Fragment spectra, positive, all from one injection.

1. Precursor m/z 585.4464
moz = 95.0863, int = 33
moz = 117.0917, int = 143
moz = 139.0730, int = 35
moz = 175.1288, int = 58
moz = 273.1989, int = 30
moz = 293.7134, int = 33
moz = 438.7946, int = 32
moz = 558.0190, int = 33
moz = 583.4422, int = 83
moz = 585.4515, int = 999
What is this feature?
By mass alone: 117.0917 C6H13O2+, 95.0863 C7H11+. Observed at 548 s.

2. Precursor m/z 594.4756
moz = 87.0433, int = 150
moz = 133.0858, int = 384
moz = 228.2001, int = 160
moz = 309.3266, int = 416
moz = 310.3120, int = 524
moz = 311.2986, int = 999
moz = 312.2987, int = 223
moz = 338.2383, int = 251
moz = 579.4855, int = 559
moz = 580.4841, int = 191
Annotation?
By mass alone: 87.0433 C4H7O2+. Observed at 512 s.

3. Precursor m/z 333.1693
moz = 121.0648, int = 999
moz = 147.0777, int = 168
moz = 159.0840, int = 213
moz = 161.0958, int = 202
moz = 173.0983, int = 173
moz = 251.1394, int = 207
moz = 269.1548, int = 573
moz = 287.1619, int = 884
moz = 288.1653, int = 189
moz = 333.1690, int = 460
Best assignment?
Best ion formula, uncertain: C19H25O5+. This scan alone may not settle the call. Observed at 226 s.
Peak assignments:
121.0648 C8H9O+
161.0958 C11H13O+
269.1548 C18H21O2+ (loss of CH2O2 + H2O)
287.1619 C18H23O3+ (loss of CH2O2)
333.1690 C19H25O5+ (precursor)

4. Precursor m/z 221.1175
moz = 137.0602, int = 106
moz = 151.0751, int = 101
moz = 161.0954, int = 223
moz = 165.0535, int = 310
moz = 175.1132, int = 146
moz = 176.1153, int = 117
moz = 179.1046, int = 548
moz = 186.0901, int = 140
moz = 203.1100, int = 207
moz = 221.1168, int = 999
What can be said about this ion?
Ion C13H17O3+, likely [M+H]+ of C13H16O3; structure open. Observed at 361 s.

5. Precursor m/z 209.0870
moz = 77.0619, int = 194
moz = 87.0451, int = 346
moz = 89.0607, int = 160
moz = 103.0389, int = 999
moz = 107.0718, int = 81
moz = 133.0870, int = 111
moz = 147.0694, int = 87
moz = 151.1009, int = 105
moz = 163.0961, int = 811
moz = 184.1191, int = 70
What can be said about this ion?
No annotation. Observed at 107 s.

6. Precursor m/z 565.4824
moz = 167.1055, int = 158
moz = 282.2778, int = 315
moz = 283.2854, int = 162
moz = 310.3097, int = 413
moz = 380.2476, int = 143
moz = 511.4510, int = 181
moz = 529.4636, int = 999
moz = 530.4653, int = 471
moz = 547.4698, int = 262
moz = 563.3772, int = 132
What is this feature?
Best ion formula, uncertain: C35H65O5+. Observed at 538 s.
Peak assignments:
167.1055 C10H15O2+
511.4510 C35H59O2+ (loss of 3 H2O)
529.4636 C35H61O3+ (loss of 2 H2O)
547.4698 C35H63O4+ (loss of H2O)
Candidates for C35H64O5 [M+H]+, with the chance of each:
CCCCCCCCCCCCC(O)C1CCC(C(O)CCCCCCCCCCCCC2=CC(C)OC2=O)O1 (0.14)
Annotemoyin-1, CCCCCCCCCCC(O)C1CCC(C(O)CCCCCCCCCCCCCCC2=CC(C)OC2=O)O1 (0.05)
not listed (0.81)

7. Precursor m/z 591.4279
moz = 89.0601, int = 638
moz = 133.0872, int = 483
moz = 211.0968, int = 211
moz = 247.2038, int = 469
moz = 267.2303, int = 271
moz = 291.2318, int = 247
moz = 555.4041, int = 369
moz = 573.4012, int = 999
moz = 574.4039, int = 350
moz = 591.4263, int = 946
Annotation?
[M+NH4]+ of C31H56O9; best candidate, uncertain: CCCCCCCCCc1ccc(OCCOCCOCCOCCOCCOCCOCCOCCO)cc1. What was isolated is the M+1 isotope of that ion. Observed at 390 s.

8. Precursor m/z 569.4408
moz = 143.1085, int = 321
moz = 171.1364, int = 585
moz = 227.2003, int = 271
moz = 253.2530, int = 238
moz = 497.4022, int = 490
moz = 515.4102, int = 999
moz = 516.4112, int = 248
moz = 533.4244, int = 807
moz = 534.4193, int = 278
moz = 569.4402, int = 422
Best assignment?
Best ion formula, uncertain: C33H61O7+. Observed at 402 s.

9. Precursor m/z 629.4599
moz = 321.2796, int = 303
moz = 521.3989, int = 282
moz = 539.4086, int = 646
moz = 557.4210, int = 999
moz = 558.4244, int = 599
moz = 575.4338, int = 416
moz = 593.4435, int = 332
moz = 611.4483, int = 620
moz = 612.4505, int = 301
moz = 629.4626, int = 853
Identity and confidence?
Neutral losses: H2O to 611.4483. Observed at 356 s.

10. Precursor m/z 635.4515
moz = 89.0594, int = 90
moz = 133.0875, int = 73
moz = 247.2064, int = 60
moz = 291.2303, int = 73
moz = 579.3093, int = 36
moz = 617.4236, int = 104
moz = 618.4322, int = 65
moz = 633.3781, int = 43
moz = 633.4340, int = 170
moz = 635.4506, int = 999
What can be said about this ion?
The ion is C33H64NO10+. What was isolated is the M+1 isotope of that ion. Observed at 387 s.

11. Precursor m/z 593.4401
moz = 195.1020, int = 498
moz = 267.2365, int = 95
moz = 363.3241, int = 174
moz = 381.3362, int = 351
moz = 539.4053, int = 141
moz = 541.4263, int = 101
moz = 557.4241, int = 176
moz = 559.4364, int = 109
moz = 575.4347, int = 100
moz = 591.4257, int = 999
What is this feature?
Ion C35H61O7+, likely [M+H]+ of C35H60O7; structure open. Observed at 403 s.

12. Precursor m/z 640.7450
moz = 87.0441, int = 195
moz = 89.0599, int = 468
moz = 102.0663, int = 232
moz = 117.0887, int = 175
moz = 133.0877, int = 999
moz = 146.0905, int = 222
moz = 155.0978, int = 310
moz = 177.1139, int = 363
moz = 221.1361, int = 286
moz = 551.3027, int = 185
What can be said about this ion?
By mass alone: 89.0599 C4H9O2+, 87.0441 C4H7O2+. Commonly read as 89.0599 (polyethylene glycol unit), though other structures fit. Observed at 244 s.

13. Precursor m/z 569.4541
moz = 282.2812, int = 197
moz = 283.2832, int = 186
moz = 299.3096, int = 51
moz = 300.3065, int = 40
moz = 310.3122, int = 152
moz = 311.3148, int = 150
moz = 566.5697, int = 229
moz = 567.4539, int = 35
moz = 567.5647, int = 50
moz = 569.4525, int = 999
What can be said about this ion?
Best ion formula, uncertain: C35H62NaO4+. This ion alone may not settle the call. Observed at 560 s.

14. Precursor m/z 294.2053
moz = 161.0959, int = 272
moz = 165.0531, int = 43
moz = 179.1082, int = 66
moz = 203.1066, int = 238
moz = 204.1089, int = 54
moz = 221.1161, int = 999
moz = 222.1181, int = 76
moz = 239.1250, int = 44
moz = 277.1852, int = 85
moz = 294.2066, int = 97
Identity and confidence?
Best ion formula, uncertain: C17H28NO3+. This scan alone may not settle the call. Observed at 360 s.
Peak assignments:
161.0959 C11H13O+
221.1161 C13H17O3+ (loss of C4H11N)
294.2066 C17H28NO3+ (precursor)

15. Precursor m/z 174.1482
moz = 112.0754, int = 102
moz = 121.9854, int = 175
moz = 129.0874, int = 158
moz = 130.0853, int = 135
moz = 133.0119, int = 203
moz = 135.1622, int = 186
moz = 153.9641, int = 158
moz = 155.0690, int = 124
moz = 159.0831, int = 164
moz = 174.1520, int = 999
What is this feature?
Best ion formula, uncertain: C9H20NO2+. This scan alone may not settle the call. Observed at 37 s.

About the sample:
Source: Homo sapiens
Acquired on: maXis impact HD
Method: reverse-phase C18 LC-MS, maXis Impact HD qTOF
Extract: 90% ethanol-water
Material: stool (fecal swab)
Data set: American Gut Phase 1 - Metabolomics
